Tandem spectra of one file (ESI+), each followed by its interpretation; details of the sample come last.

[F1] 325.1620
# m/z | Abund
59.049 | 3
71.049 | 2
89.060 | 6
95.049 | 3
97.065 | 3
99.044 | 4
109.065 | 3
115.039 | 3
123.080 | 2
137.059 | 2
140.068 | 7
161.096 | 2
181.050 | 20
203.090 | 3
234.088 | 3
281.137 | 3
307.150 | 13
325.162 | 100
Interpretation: Ion formula probably C15H26NaO6+. This scan alone may not settle the call. RT 1.8 min.
Annotated peaks: m/z 325.162 C15H26NaO6+ (precursor) | m/z 307.150 C15H24NaO5+ loss of H2O | m/z 161.096 C11H13O+ | m/z 137.059 C8H9O2+ | m/z 115.039 C5H7O3+ | m/z 109.065 C7H9O+ | m/z 99.044 C5H7O2+ | m/z 97.065 C6H9O+ | m/z 95.049 C6H7O+ | m/z 89.060 C4H9O2+ | m/z 71.049 C4H7O+ | m/z 59.049 C3H7O+

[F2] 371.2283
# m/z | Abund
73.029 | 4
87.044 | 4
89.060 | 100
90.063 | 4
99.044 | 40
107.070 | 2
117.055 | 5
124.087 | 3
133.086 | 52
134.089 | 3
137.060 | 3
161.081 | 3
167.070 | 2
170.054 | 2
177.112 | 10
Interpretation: Likely Octaethylene glycol, OCCOCCOCCOCCOCCOCCOCCOCCO (C16H34O9, [M+H]+). Class: Organooxygen compounds. RT 1.8 min.
Annotated peaks: m/z 177.112 C8H17O4+ (piece *CCOCCOCCOCCO) | m/z 133.086 C6H13O3+ (piece *CCOCCOCCO) | m/z 117.055 C5H9O3+ | m/z 99.044 C5H7O2+ | m/z 89.060 C4H9O2+ (piece *CCOCCO) | m/z 73.029 C3H5O2+
Possible structures for C16H34O9 [M+H]+ (probability): Octaethylene glycol, OCCOCCOCCOCCOCCOCCOCCOCCO, p=75% | none of these, p=25%

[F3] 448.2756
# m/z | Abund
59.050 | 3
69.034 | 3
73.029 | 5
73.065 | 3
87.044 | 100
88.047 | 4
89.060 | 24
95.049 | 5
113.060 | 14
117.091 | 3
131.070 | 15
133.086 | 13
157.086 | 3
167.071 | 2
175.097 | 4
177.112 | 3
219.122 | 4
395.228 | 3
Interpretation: Ion formula probably C18H42NO11+. RT 1.8 min.
Annotated peaks: m/z 219.122 C10H19O5+ | m/z 175.097 C8H15O4+ | m/z 133.086 C6H13O3+ | m/z 131.070 C6H11O3+ | m/z 113.060 C6H9O2+ | m/z 95.049 C6H7O+ | m/z 89.060 C4H9O2+ | m/z 87.044 C4H7O2+ | m/z 73.029 C3H5O2+

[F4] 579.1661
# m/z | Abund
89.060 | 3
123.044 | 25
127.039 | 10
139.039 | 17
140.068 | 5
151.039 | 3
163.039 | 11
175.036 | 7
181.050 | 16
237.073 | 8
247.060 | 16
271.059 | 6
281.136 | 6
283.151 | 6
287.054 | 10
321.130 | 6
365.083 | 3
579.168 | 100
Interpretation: C25H32NaO14+; most likely C25H32O14 as [M+Na]+. No structure assigned. RT 1.8 min.
Annotated peaks: m/z 579.168 C25H32NaO14+ (precursor) | m/z 365.083 C15H18NaO9+ | m/z 321.130 C15H22NaO6+ | m/z 283.151 C13H24NaO5+ | m/z 281.136 C13H22NaO5+ | m/z 247.060 C13H11O5+ | m/z 237.073 C10H14NaO5+ | m/z 181.050 C9H9O4+ | m/z 175.036 C8H8NaO3+ | m/z 163.039 C9H7O3+ | m/z 151.039 C8H7O3+ | m/z 139.039 C7H7O3+ | m/z 127.039 C6H7O3+ | m/z 123.044 C7H7O2+ | m/z 89.060 C4H9O2+
Possible structures for C25H32O14 [M+Na]+ (probability): COc1cc(C(O)C(O)CO)ccc1OC1OC(COC(=O)c2cc(OC)c(O)c(OC)c2)C(O)C(O)C1O (in silico), p=11% | none of these, p=89%

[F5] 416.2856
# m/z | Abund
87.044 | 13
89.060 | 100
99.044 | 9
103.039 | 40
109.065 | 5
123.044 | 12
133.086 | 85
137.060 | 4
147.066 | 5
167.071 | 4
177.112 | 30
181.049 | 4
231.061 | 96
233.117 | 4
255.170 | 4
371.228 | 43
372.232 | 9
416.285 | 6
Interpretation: C18H42NO9+; most likely C18H38O9 as [M+NH4]+. No structure assigned. RT 1.8 min.
Annotated peaks: m/z 416.285 C18H42NO9+ (precursor) | m/z 371.228 C16H35O9+ loss of C2H7N | m/z 177.112 C8H17O4+ | m/z 147.066 C6H11O4+ | m/z 133.086 C6H13O3+ | m/z 123.044 C7H7O2+ | m/z 109.065 C7H9O+ | m/z 103.039 C4H7O3+ | m/z 99.044 C5H7O2+ | m/z 89.060 C4H9O2+ | m/z 87.044 C4H7O2+

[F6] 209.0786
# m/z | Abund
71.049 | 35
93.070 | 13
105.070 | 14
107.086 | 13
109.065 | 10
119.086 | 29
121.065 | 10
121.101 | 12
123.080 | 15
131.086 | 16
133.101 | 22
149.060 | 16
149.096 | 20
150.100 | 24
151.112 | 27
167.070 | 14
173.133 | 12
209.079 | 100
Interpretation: By mass alone: 107.086 C8H11+, 93.070 C7H9+. No confident formula. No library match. RT 1.8 min.

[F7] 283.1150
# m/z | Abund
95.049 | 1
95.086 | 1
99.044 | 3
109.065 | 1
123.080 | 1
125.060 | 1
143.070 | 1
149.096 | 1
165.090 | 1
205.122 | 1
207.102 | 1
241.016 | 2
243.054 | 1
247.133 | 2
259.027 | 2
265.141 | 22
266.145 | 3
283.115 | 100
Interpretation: Ion formula probably C12H20NaO6+. This spectrum alone may not be enough to confirm it. RT 1.8 min.

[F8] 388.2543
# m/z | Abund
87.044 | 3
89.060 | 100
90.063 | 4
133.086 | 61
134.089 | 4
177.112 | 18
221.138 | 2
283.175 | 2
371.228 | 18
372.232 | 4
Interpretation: Likely Octaethylene glycol, OCCOCCOCCOCCOCCOCCOCCOCCO (C16H34O9, [M+NH4]+). Class: Organooxygen compounds. RT 1.8 min.
Annotated peaks: m/z 371.228 C16H35O9+ loss of NH3 | m/z 177.112 C8H17O4+ (piece *CCOCCOCCOCCO) | m/z 133.086 C6H13O3+ (piece *CCOCCOCCO) | m/z 89.060 C4H9O2+ (piece *CCOCCO)
Possible structures for C16H34O9 [M+NH4]+ (probability): Octaethylene glycol, OCCOCCOCCOCCOCCOCCOCCOCCO, p=90% | none of these, p=10%

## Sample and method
Sample origin: Homo sapiens
Mass spectrometer: Q Exactive
Extract: ethanol-water (9:1)
Method: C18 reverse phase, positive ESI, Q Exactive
Material: arm skin swab
Time: day 0
MassIVE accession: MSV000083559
